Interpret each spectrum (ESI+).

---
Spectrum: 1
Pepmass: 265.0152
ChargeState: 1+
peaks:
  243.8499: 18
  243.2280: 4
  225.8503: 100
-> Reads as inorganic or metal-containing ion. A better scan would help confirm this. Confidence 0.78. Elutes at 587 s. CE 35.

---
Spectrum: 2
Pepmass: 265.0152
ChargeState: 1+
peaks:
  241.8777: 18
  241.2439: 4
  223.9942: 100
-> Reads as inorganic or metal-containing ion. A better scan would help confirm this. Confidence 0.78. Elutes at 592 s. CE 35.

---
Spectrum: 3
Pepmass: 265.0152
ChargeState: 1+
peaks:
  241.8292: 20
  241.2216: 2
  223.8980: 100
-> Reads as inorganic or metal-containing ion. Confidence 0.80. Elutes at 586 s. CE 35.

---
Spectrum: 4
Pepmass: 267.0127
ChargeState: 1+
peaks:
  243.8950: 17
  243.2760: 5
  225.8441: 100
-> Reads as inorganic or metal-containing ion. A better scan would help confirm this. Confidence 0.78. Elutes at 585 s. CE 35.

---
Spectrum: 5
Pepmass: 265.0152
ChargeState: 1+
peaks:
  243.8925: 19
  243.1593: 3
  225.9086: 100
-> Reads as inorganic or metal-containing ion. A better scan would help confirm this. Confidence 0.78. Elutes at 597 s. CE 35.

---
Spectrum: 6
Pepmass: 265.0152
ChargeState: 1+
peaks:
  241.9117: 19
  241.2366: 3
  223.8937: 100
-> Reads as inorganic or metal-containing ion. A better scan would help confirm this. Confidence 0.78. Elutes at 583 s. CE 35.

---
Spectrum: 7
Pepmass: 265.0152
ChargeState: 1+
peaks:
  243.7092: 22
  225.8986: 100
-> Reads as inorganic or metal-containing ion. A better scan would help confirm this. Confidence 0.78. Elutes at 589 s. CE 35.

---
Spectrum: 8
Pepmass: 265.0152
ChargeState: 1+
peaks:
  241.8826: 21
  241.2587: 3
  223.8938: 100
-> Reads as inorganic or metal-containing ion. A better scan would help confirm this. Confidence 0.78. Elutes at 596 s. CE 35.

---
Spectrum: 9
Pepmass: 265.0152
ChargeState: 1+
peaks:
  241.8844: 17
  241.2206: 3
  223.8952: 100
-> Reads as inorganic or metal-containing ion. A better scan would help confirm this. Confidence 0.78. Elutes at 594 s. CE 35.

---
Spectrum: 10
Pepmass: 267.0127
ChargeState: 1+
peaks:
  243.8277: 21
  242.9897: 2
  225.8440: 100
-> Reads as inorganic or metal-containing ion. A better scan would help confirm this. Confidence 0.78. Elutes at 575 s. CE 35.

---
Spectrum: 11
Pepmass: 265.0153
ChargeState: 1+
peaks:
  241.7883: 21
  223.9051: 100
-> Reads as inorganic or metal-containing ion. A better scan would help confirm this. Confidence 0.78. Elutes at 593 s. CE 35.

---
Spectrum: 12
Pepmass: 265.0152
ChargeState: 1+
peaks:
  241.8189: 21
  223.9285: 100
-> Reads as inorganic or metal-containing ion. A better scan would help confirm this. Confidence 0.78. Elutes at 590 s. CE 35.

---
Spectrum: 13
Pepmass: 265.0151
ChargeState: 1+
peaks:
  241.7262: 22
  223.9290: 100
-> Reads as inorganic or metal-containing ion. A better scan would help confirm this. Confidence 0.78. Elutes at 597 s. CE 35.

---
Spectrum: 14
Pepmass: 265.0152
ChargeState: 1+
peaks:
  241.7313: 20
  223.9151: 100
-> Reads as inorganic or metal-containing ion. A better scan would help confirm this. Confidence 0.78. Elutes at 580 s. CE 35.

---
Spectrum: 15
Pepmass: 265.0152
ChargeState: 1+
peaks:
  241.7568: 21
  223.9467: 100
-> Reads as inorganic or metal-containing ion. A better scan would help confirm this. Confidence 0.78. Elutes at 599 s. CE 35.

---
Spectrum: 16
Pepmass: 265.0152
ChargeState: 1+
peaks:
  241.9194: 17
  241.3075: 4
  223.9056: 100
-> Reads as inorganic or metal-containing ion. A better scan would help confirm this. Confidence 0.78. Elutes at 581 s. CE 35.

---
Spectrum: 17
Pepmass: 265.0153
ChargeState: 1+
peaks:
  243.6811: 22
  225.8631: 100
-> Reads as inorganic or metal-containing ion. A better scan would help confirm this. Confidence 0.78. Elutes at 594 s. CE 35.

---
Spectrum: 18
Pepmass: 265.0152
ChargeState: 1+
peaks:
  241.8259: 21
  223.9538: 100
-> Reads as inorganic or metal-containing ion. Confidence 0.80. Elutes at 578 s. CE 35.

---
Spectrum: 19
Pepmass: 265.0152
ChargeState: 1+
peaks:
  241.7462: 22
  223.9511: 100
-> Reads as inorganic or metal-containing ion. A better scan would help confirm this. Confidence 0.78. Elutes at 587 s. CE 35.

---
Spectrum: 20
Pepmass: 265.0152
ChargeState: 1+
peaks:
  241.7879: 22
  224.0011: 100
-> Reads as inorganic or metal-containing ion. A better scan would help confirm this. Confidence 0.78. Elutes at 584 s. CE 35.

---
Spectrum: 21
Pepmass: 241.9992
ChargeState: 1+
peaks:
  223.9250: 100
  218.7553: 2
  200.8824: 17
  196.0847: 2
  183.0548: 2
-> Reads as inorganic or metal-containing ion. Confidence 0.65. Elutes at 593 s. CE 35.

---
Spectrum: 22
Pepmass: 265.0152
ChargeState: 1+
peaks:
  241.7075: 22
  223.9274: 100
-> Reads as inorganic or metal-containing ion. A better scan would help confirm this. Confidence 0.78. Elutes at 575 s. CE 35.

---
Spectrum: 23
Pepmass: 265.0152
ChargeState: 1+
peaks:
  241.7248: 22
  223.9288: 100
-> Reads as inorganic or metal-containing ion. A better scan would help confirm this. Confidence 0.78. Elutes at 589 s. CE 35.

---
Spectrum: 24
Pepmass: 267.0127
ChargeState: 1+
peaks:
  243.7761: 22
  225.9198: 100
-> Reads as inorganic or metal-containing ion. Confidence 0.80. Elutes at 582 s. CE 35.

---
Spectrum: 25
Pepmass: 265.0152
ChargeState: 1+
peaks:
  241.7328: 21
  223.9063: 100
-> Reads as inorganic or metal-containing ion. A better scan would help confirm this. Confidence 0.78. Elutes at 577 s. CE 35.

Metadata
Listed for the study as a whole: Petroselinum crispum, blank sample
Acquired on: LTQ-FT (Thermo Fisher Scientific)
Run details: organism: Petroselinum crispum; treatment: cultivation shelf grown, 15N labeled; cultivar: Paramount; tissue: shoot
Data set: LC-MS analysis of parsley
